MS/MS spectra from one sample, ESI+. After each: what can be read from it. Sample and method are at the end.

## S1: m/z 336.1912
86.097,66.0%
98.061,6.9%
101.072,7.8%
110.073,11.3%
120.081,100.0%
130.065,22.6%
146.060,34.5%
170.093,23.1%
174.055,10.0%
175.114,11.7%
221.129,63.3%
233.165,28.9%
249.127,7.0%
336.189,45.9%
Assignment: Ion formula probably C17H26N3O4+. (p = 0.53). RT = 1.8 min.
Peak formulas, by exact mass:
  86.097 C5H12N+
  98.061 C5H8NO+
  101.072 C4H9N2O+
  120.081 C8H10N+
  130.065 C9H8N+
  146.060 C9H8NO+
  170.093 C7H12N3O2+
  174.055 C10H8NO2+
  221.129 C12H17N2O2+
  233.165 C14H21N2O+
  336.189 C17H26N3O4+ precursor
Candidates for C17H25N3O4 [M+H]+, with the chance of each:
  Leu-Phe-Gly, CC(C)CC(N)C(=O)NC(Cc1ccccc1)C(=O)NCC(=O)O (0.14)
  Phe-Ile-Gly, CCC(C)C(NC(=O)C(N)Cc1ccccc1)C(=O)NCC(=O)O (0.08)
  Phe-Leu-Gly, CC(C)CC(NC(=O)C(N)Cc1ccccc1)C(=O)NCC(=O)O (0.04)
  Leu-Gly-Phe, CC(C)CC(N)C(=O)NCC(=O)NC(Cc1ccccc1)C(=O)O (0.04)
  Phe-Gly-Ile, CCC(C)C(NC(=O)CNC(=O)C(N)Cc1ccccc1)C(=O)O (0.04)
  none of these (0.66)

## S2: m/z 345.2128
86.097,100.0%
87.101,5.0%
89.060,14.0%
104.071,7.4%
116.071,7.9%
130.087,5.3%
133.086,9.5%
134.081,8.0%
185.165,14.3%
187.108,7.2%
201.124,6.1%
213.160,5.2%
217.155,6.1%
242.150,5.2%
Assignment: Ion C15H29N4O5+, likely [M+H]+ of C15H28N4O5; structure open. (p = 0.79). RT = 1.8 min.
Peak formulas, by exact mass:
  86.097 C5H12N+
  89.060 C4H9O2+
  104.071 C4H10NO2+
  116.071 C5H10NO2+
  130.087 C6H12NO2+
  133.086 C6H13O3+
  134.081 C5H12NO3+
  185.165 C10H21N2O+
  187.108 C8H15N2O3+
  201.124 C9H17N2O3+
  213.160 C11H21N2O2+
  217.155 C10H21N2O3+
  242.150 C11H20N3O3+

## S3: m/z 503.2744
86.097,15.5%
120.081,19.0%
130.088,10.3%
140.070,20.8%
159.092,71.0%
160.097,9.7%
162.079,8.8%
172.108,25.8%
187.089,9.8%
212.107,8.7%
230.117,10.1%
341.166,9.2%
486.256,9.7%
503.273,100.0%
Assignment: By mass alone: 120.081 C8H10N+, 86.097 C5H12N+. Possible markers: 120.081 (phenylalanine immonium), 86.097 (leucine or isoleucine immonium). RT = 1.8 min

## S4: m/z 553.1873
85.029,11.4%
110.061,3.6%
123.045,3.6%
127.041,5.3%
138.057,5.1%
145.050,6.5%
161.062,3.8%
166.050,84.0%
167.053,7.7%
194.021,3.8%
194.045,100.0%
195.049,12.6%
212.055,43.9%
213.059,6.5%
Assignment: Tentatively DIBOA dihexose, COc1ccc2c(c1)OC(OC1OC(CO)C(O)C(OC3OC(CO)C(O)C(O)C3O)C1O)C(=O)N2O or a related isomer (C21H29NO15, [M+NH4]+). (p = 0.53). RT = 1.8 min.
Peak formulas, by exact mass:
  85.029 C4H5O2+
  145.050 C6H9O4+
  166.050 C8H8NO3+
  194.045 C9H8NO4+
  212.055 C9H10NO5+
Candidates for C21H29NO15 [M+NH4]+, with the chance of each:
  DIBOA dihexose, COc1ccc2c(c1)OC(OC1OC(CO)C(O)C(OC3OC(CO)C(O)C(O)C3O)C1O)C(=O)N2O (0.26)
  COc1ccc2c(c1)OC(OC1OC(CO)C(O)C(O)C1O)C(=O)N2OC1OC(CO)C(O)C(O)C1O (0.13)
  COc1ccc2c(c1)OC(OC1OC(COC3OC(CO)C(O)C(O)C3O)C(O)C(O)C1O)C(=O)N2O (in silico) (0.05)
  COc1ccc2c(c1)OC(OC1OC(CO)C(OC3OC(CO)C(O)C(O)C3O)C(O)C1O)C(=O)N2O (in silico) (0.03)
  DIMBOA + O-Hex-Hex, COc1ccc2c(c1)OC(OC1OC(CO)C(O)C(O)C1OC1OC(CO)C(O)C(O)C1O)C(=O)N2O (in silico) (0.03)
  none of these (0.50)

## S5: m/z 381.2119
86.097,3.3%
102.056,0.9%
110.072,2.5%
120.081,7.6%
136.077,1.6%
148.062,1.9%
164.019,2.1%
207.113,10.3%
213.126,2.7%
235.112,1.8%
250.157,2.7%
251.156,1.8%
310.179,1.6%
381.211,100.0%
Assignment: By mass alone: 120.081 C8H10N+, 102.056 C4H8NO2+, 86.097 C5H12N+. Possible markers: 120.081 (phenylalanine immonium), 86.097 (leucine or isoleucine immonium). RT = 1.8 min

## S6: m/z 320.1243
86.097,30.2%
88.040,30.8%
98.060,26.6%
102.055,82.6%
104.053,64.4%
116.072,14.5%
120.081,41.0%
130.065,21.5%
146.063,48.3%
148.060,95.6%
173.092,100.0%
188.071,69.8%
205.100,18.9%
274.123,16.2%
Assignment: Tentatively aspartyltryptophan, NC(CC(=O)O)C(=O)NC(Cc1c[nH]c2ccccc12)C(=O)O or a related isomer (C15H17N3O5, [M+H]+). (p = 0.50). RT = 1.8 min.
Peak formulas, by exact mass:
  86.097 C5H12N+
  88.040 C3H6NO2+
  98.060 C5H8NO+
  102.055 C4H8NO2+
  120.081 C8H10N+
  130.065 C9H8N+
  148.060 C5H10NO4+
  173.092 C7H13N2O3+
  188.071 C11H10NO2+
Candidates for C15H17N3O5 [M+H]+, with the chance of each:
  aspartyltryptophan, NC(CC(=O)O)C(=O)NC(Cc1c[nH]c2ccccc12)C(=O)O (0.28)
  NC(=O)CC(NC(Cc1c[nH]c2ccccc12)C(=O)O)C(=O)O (0.03)
  none of these (0.69)

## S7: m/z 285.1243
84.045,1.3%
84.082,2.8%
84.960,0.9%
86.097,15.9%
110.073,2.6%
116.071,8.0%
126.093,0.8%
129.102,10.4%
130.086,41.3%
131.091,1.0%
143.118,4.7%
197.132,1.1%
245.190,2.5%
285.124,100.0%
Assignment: Ion C11H22N2NaO3S+, likely [M+Na]+ of C11H22N2O3S; structure open. Class: Carboxylic acids and derivatives. This ion alone may not settle the call. (p = 0.90). RT = 1.8 min.
Peak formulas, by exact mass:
  84.082 C5H10N+
  86.097 C5H12N+
  116.071 C5H10NO2+
  129.102 C6H13N2O+
  130.086 C6H12NO2+
  143.118 C7H15N2O+
  285.124 C11H22N2NaO3S+ precursor

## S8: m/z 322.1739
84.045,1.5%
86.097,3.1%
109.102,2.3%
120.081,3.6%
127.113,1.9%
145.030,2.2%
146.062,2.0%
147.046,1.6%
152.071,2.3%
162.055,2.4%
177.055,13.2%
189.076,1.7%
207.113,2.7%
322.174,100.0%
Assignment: Ion formula probably C14H25N3NaO4+. The call may need more than this one scan. (p = 0.55). RT = 1.8 min.
Peak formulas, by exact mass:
  84.045 C4H6NO+
  86.097 C5H12N+
  109.102 C8H13+
  120.081 C8H10N+
  152.071 C8H10NO2+
  162.055 C9H8NO2+
  177.055 C10H9O3+
  189.076 C9H12NNaO2+•
  207.113 C11H15N2O2+
  322.174 C14H25N3NaO4+ precursor
Candidates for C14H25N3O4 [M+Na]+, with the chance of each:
  Leu-Ala-Pro, CC(C)CC(N)C(=O)NC(C)C(=O)N1CCCC1C(=O)O (0.12)
  Ile-Ala-Pro, CCC(C)C(N)C(=O)NC(C)C(=O)N1CCCC1C(=O)O (0.05)
  none of these (0.83)

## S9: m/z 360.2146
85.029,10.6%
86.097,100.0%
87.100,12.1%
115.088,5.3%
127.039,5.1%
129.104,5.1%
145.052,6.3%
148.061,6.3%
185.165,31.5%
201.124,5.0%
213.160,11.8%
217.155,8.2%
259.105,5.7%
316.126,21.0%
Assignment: Ion formula probably C16H30N3O6+. The call may need more than this one scan. (p = 0.69). RT = 1.8 min.
Peak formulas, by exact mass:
  85.029 C4H5O2+
  86.097 C5H12N+
  127.039 C6H7O3+
  148.061 C5H10NO4+
  185.165 C10H21N2O+
  201.124 C9H17N2O3+
  213.160 C11H21N2O2+
  217.155 C10H21N2O3+
Candidates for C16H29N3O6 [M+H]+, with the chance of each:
  Glu-Val-Leu, CC(C)CC(NC(=O)C(NC(=O)C(N)CCC(=O)O)C(C)C)C(=O)O (0.07)
  Glu-Leu-Val, CC(C)CC(NC(=O)C(N)CCC(=O)O)C(=O)NC(C(=O)O)C(C)C (0.06)
  none of these (0.87)

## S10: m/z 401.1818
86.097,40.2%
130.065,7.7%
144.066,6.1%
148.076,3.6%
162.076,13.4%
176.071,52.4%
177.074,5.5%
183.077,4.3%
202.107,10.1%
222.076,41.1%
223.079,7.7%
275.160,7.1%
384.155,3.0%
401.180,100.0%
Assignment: Candidate ion formulas, none certain: C20H25N4O5+, score 0.69. Top candidate: [M+H]+ of C20H24N4O5. If C20H25N4O5+: peaks explained: 384.155 C20H22N3O5+, 222.076 C11H12NO4+, 202.107 C9H16NO4+, 183.077 C8H11N2O3+, 176.071 C10H10NO2+, 162.076 C6H12NO4+, 148.076 C9H10NO+, 144.066 C6H10NO3+, 130.065 C9H8N+, 86.097 C5H12N+. RT = 1.8 min

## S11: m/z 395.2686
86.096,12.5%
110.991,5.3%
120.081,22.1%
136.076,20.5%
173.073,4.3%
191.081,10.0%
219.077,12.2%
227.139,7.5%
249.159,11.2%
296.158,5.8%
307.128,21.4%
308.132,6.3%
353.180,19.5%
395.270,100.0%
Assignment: By mass alone: 120.081 C8H10N+, 86.096 C5H12N+. Possible markers: 120.081 (phenylalanine immonium), 86.096 (leucine or isoleucine immonium). RT = 1.8 min

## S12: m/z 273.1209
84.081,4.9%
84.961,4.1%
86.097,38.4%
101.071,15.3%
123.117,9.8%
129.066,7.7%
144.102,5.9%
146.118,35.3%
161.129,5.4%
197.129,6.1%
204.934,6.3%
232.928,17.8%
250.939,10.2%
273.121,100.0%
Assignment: By mass alone: 123.117 C9H15+, 101.071 C4H9N2O+, 86.097 C5H12N+, 84.081 C5H10N+. Possible markers: 86.097 (leucine or isoleucine immonium). RT = 1.9 min

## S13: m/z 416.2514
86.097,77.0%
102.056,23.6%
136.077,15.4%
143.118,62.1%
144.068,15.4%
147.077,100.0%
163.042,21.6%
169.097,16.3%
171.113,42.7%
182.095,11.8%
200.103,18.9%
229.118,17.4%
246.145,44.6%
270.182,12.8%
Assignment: By mass alone: 102.056 C4H8NO2+, 86.097 C5H12N+. Possible markers: 86.097 (leucine or isoleucine immonium). RT = 1.8 min

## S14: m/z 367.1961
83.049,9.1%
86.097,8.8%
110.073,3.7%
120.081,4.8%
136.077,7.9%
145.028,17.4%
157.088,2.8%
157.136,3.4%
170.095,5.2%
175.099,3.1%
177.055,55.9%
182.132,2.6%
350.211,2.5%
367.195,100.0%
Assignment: Ion C15H28N4NaO5+, likely [M+Na]+ of C15H28N4O5; structure open. This ion alone may not settle the call. (p = 0.73). RT = 1.8 min.
Peak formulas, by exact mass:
  83.049 C5H7O+
  86.097 C5H12N+
  120.081 C8H10N+
  145.028 C9H5O2+
  170.095 C10H13NNa+
  175.099 C9H11N4+
  177.055 C10H9O3+
  367.195 C15H28N4NaO5+ precursor

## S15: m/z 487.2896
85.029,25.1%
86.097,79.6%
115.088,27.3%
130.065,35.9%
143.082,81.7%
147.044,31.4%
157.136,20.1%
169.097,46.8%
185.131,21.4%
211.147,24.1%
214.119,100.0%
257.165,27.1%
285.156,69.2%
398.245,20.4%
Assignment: Ion formula probably C21H39N6O7+. (p = 0.50). RT = 1.8 min.
Peak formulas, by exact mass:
  85.029 C4H5O2+
  86.097 C5H12N+
  130.065 C9H8N+
  143.082 C6H11N2O2+
  147.044 C9H7O2+
  169.097 C8H13N2O2+
  211.147 C16H19+
  214.119 C9H16N3O3+
  257.165 C16H21N2O+
  285.156 C12H21N4O4+
  398.245 C21H30N6O2+•

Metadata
Sample origin: Zea mays
Acquired on: Q-Exactive
Preparation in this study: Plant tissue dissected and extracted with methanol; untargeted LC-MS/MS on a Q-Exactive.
Material: corn plant tissue
Treatment: untreated control
Extract: methanol
Project: Corn-Bacillus Interaction V
MassIVE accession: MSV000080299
